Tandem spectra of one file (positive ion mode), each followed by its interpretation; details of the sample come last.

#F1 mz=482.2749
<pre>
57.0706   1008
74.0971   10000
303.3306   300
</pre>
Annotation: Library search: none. Tentative formulas, best first: C25H40NO8+ 0.47. Small ions: 74.0971 C4H12N+. Elutes at 6.8 min.

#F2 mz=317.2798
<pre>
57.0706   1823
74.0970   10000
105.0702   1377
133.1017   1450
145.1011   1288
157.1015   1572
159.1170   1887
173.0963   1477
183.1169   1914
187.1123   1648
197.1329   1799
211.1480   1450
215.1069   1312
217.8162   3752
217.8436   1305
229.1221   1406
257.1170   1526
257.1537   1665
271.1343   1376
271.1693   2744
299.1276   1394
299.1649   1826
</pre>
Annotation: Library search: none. No formula scored well. Small ions: 105.0702 C8H9+, 74.0970 C4H12N+. Elutes at 6.8 min.

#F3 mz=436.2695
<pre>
55.0549   413 <C4H7+>
57.0707   1008 <C4H9+>
74.0970   10000 <C4H12N+>
101.0601   509 <C5H9O2+>
111.0443   599 <C6H7O2+>
129.0548   1259 <C6H9O3+>
147.0649   652 <C6H11O4+>
183.1017   230
201.1121   1115 <C10H17O4+>
303.3168   238
</pre>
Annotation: Ion formula probably C24H38NO6+. Elutes at 6.8 min.

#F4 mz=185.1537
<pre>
57.0706   977 <C4H9+>
67.0549   6548 <C5H7+>
69.0706   2020 <C5H9+>
71.0497   2212 <C4H7O+>
74.0971   10000
81.0704   2668 <C6H9+>
83.0861   1285 <C6H11+>
85.0653   2155 <C5H9O+>
93.0703   3354 <C7H9+ (loss of C4H12O2)>
95.0858   936 <C7H11+ (loss of C4H10O2)>
107.0858   2590 <C8H11+ (loss of C3H10O2)>
109.1016   9199 <C8H13+ (loss of C3H8O2)>
114.9563   980
116.9721   1097
117.9799   1125
121.1012   1519 <C9H13+ (loss of C2H8O2)>
132.9668   1040
143.0858   1012
149.1325   2642 <C11H17+ (loss of 2 H2O)>
157.1013   2274
170.1086   1185
185.1535   3320 <C11H21O2+ (precursor)>
</pre>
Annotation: Likely formula C11H20O2 ([M+H]+, ion C11H21O2+). Elutes at 6.8 min.

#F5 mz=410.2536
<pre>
57.0705   1073 <C4H9+>
74.0970   10000 <C4H12N+>
134.9052   285
303.3240   580
319.2425   300
</pre>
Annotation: Ion formula probably C22H36NO6+. Elutes at 6.9 min.
Chance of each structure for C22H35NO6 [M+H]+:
- CCCCNC(=O)C1OC2OC3(CCCCC3)OC2C2OC3(CCCCC3)OC12: 25%
- something else: 75%

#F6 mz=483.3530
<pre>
57.0342   621 <C3H5O+>
57.0707   324
59.0498   10000 <C3H7O+>
74.0970   2186
75.1004   279
117.0914   1537 <C6H13O2+>
175.1331   228
</pre>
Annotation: Likely PPG (8), CC(O)COC(C)COC(C)COC(C)COC(C)COC(C)COC(C)COC(C)CO or a close isomer (C24H50O9, [M+H]+). Class: Organooxygen compounds. Elutes at 6.9 min.
Chance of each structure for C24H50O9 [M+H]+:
- PPG (8), CC(O)COC(C)COC(C)COC(C)COC(C)COC(C)COC(C)COC(C)CO: 43%
- CC(O)COC(C)COC(C)COC(C)COCC(C)OCC(C)OCC(C)OCC(C)O: 6%
- something else: 51%

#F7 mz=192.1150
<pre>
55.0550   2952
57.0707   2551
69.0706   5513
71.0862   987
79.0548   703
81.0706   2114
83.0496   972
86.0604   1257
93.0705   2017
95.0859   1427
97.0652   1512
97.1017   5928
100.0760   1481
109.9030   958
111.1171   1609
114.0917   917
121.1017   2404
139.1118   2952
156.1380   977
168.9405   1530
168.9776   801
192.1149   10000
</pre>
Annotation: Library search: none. No formula scored well. Neutral losses: HCl to 156.1380. Small ions: 139.1118 C9H15O+, 121.1017 C9H13+, 114.0917 C6H12NO+, 111.1171 C8H15+, 100.0760 C5H10NO+, 97.1017 C7H13+, 97.0652 C6H9O+, 95.0859 C7H11+, 93.0705 C7H9+, 86.0604 C4H8NO+, 83.0496 C5H7O+, 79.0548 C6H7+, 71.0862 C5H11+. Elutes at 6.9 min.

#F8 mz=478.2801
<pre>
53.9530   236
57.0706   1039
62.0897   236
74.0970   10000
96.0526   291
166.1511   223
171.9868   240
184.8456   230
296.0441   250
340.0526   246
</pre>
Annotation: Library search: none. Tentative formulas, best first: C26H40NO7+ 0.28. Small ions: 74.0970 C4H12N+. Elutes at 7.0 min.

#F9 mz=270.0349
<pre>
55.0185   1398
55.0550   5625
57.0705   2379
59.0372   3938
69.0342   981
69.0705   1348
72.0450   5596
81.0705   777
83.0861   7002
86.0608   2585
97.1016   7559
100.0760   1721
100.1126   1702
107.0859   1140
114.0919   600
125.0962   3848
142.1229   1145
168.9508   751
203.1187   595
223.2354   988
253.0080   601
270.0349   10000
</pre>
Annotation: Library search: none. No formula scored well. Small ions: 72.0450 C3H6NO+, 69.0705 C5H9+. Elutes at 7.0 min.

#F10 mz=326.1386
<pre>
53.0029   282
71.0498   1975 <C4H7O+>
74.0970   376
105.0339   3328 <C7H5O+>
105.0577   550
133.0523   5396 <C8H7NO+•>
137.0473   2074 <C7H7NO2+•>
165.0703   462 <C13H9+>
167.0856   9092 <C13H11+>
182.0961   271
194.0966   977 <C14H12N+>
195.0806   4302 <C14H11O+>
210.0915   3022 <C14H12NO+>
211.0753   3801 <C14H11O2+>
217.9037   762
221.0600   1367 <C15H9O2+>
238.0863   10000 <C15H12NO2+ (loss of C4H8O2)>
239.0702   7437 <C15H11O3+ (loss of C4H9NO)>
256.0967   5532 <C15H14NO3+ (loss of C4H6O)>
</pre>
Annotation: Likely formula C19H19NO4 ([M+H]+, ion C19H20NO4+). Elutes at 7.0 min.

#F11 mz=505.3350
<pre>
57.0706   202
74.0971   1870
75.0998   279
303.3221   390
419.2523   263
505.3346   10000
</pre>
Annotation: Ion formula C24H50NaO9+; adduct and structure open. This ion alone may not settle the call. Elutes at 7.0 min.

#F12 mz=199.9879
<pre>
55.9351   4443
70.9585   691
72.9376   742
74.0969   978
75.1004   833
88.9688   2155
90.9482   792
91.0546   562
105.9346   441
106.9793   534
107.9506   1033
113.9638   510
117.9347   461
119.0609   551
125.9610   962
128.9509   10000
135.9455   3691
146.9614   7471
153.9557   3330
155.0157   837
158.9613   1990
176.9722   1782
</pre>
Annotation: Likely inorganic or metal-containing ion. Elutes at 7.0 min.

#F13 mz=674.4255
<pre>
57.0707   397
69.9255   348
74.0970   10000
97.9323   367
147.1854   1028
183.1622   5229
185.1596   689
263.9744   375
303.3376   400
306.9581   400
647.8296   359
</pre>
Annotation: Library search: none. Tentative formulas, best first: C38H60NO9+ 0.25. Small ions: 74.0970 C4H12N+. Elutes at 7.0 min.

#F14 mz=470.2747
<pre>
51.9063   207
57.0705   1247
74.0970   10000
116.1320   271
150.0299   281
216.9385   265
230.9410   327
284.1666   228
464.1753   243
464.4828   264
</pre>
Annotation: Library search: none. Tentative formulas, best first: C24H40NO8+ 0.48. Small ions: 74.0970 C4H12N+, 57.0705 C4H9+. Elutes at 7.1 min.

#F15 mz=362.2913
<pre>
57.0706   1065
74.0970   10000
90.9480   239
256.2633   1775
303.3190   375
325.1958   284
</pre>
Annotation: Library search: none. No formula scored well. Small ions: 74.0970 C4H12N+. Elutes at 7.1 min.

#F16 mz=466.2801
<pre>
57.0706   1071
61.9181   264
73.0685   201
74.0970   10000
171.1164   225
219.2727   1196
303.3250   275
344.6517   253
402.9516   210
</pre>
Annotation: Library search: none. Tentative formulas, best first: C25H40NO7+ 0.23. Small ions: 74.0970 C4H12N+. Elutes at 7.1 min.

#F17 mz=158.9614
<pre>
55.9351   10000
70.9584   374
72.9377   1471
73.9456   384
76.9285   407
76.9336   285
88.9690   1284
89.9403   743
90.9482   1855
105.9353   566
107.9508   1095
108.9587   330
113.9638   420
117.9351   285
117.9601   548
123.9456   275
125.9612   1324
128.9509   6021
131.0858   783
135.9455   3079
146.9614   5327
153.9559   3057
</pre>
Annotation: Likely inorganic or metal-containing ion. Elutes at 7.1 min.

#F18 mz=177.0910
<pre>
55.9352   530
91.0544   304
93.0704   316
94.9000   410
105.0702   320
107.0857   288
121.1018   256
128.9512   1064
131.0856   2542 <C10H11+ (loss of CH2O2)>
133.1010   201
135.0805   204
135.9266   945
135.9458   220
146.9615   757
149.0962   461 <C10H13O+ (loss of CO)>
153.9370   1726
159.0805   10000 <C11H11O+ (loss of H2O)>
159.1168   315
171.9474   249
177.0911   6201 <C11H13O2+ (precursor)>
</pre>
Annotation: Likely formula C11H12O2 ([M+H]+, ion C11H13O2+). Elutes at 7.2 min.

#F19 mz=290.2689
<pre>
56.0502   1233 <C3H6N+>
57.0705   1000 <C4H9+>
58.0658   838 <C3H8N+>
60.0449   508 <C2H6NO+>
63.9784   147
71.0862   373 <C5H11+>
74.0605   1293 <C3H8NO+>
85.1014   183
88.0762   1677 <C4H10NO+>
98.9594   164
118.0862   415 <C5H12NO2+>
122.0815   1022 <C4H12NO3+>
242.2477   6030 <C15H32NO+ (loss of CH4O2)>
272.1341   236
272.2582   389 <C16H34NO2+ (loss of H2O)>
290.2689   10000 <C16H36NO3+ (precursor)>
</pre>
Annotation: Likely formula C16H35NO3 ([M+H]+, ion C16H36NO3+). Class: Organonitrogen compounds. Elutes at 7.2 min.
Chance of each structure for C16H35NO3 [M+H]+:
- N,N-bis(2-hydroxyethyl)dodecan-1-amine oxide, CCCCCCCCCCCC[N+]([O-])(CCO)CCO: 49%
- something else: 51%

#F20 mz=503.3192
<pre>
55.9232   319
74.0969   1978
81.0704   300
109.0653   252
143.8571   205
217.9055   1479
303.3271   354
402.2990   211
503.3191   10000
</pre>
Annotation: Ion formula probably C24H48NaO9+. This ion alone may not settle the call. Elutes at 7.2 min.

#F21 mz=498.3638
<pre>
57.0340   761 <C3H5O+>
57.0705   657 <C4H9+>
59.0498   10000 <C3H7O+>
72.8879   216
74.0970   8223
101.9526   225
115.0757   1183 <C6H11O2+>
117.0913   1923 <C6H13O2+>
175.1119   251
175.1318   335
217.9157   497
217.9418   1031
224.8464   213
228.9889   218
247.2937   224
303.3235   419
381.9045   227
</pre>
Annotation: Ion formula C24H52NO9+; adduct and structure open. Class: Organooxygen compounds. This scan alone may not settle the call. Elutes at 7.2 min.

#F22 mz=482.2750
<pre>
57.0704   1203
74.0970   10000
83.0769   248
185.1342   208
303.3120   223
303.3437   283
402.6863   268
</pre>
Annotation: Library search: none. No formula scored well. Small ions: 74.0970 C4H12N+, 57.0704 C4H9+. Elutes at 7.2 min.

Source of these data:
Source given for the study: environmental samples
Instrument: Q Exactive
Material: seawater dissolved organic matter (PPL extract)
Method: LC-MS/MS positive mode, Q Exactive
Setting: CTD cast seawater
Study: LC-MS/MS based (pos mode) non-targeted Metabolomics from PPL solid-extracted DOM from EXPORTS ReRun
